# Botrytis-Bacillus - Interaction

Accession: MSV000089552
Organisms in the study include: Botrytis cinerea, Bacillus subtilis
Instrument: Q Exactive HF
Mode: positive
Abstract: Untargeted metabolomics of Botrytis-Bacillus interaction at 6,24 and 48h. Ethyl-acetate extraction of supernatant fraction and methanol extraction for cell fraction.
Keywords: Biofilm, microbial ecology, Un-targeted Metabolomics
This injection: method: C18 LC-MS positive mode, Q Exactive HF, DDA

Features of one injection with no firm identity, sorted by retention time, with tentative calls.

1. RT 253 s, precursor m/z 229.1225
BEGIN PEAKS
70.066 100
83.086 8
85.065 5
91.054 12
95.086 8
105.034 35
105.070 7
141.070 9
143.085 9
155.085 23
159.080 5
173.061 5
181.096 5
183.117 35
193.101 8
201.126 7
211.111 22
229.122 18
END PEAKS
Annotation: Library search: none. No formula scored well. Losses from the precursor: H2O to 211.111, CH2O2 to 183.117. By mass alone: 155.085 C12H11+, 141.070 C11H9+, 105.070 C8H9+, 95.086 C7H11+, 91.054 C7H7+, 85.065 C5H9O+, 83.086 C6H11+, 70.066 C4H8N+. Often a marker: 70.066 (proline immonium); isomers are possible.

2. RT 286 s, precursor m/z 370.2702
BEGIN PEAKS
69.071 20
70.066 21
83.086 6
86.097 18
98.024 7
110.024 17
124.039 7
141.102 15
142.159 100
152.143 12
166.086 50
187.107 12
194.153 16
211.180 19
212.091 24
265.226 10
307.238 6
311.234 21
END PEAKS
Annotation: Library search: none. Candidate ion formulas, none certain: C19H36N3O4+ 0.35. By mass alone: 152.143 C10H18N+, 142.159 C9H20N+, 124.039 C6H6NO2+, 110.024 C5H4NO2+, 98.024 C4H4NO2+, 86.097 C5H12N+, 83.086 C6H11+, 70.066 C4H8N+. Often a marker: 86.097 (leucine or isoleucine immonium), 70.066 (proline immonium); isomers are possible.

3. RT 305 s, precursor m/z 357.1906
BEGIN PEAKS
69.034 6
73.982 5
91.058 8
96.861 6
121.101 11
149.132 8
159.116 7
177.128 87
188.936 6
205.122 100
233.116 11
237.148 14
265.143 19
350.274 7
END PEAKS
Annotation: Likely formula C18H28O7 ([M+H]+, ion C18H29O7+).
Peaks:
- 265.143: C15H21O4+ (C3H8O3 lost)
- 237.148: C14H21O3+
- 205.122: C13H17O2+
- 177.128: C12H17O+
- 159.116: C12H15+
- 149.132: C11H17+
- 121.101: C9H13+
- 69.034: C4H5O+

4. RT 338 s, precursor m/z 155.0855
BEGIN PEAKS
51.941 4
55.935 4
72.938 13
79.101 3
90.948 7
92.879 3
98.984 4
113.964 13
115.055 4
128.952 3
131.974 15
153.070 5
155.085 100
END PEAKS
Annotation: Tentative composition C12H11+. This spectrum alone may not be enough to confirm it.

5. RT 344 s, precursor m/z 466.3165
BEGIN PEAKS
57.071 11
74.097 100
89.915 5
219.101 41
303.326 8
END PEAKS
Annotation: Tentative composition C26H44NO6+.
Peaks:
- 74.097: C4H12N+
- 57.071: C4H9+

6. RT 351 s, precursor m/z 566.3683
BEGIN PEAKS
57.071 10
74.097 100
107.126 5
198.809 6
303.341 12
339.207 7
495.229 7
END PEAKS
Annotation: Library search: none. Candidate ion formulas, none certain: C31H52NO8+ 0.15. By mass alone: 74.097 C4H12N+.

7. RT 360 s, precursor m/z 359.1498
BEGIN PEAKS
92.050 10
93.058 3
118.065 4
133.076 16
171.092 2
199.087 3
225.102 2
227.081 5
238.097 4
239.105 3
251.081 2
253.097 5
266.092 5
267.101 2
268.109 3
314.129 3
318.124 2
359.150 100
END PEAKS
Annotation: Likely metal adduct ion.

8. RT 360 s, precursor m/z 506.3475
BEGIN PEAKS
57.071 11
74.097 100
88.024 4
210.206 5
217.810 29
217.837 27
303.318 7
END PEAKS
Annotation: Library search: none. Candidate ion formulas, none certain: C29H48NO6+ 0.08. By mass alone: 74.097 C4H12N+.
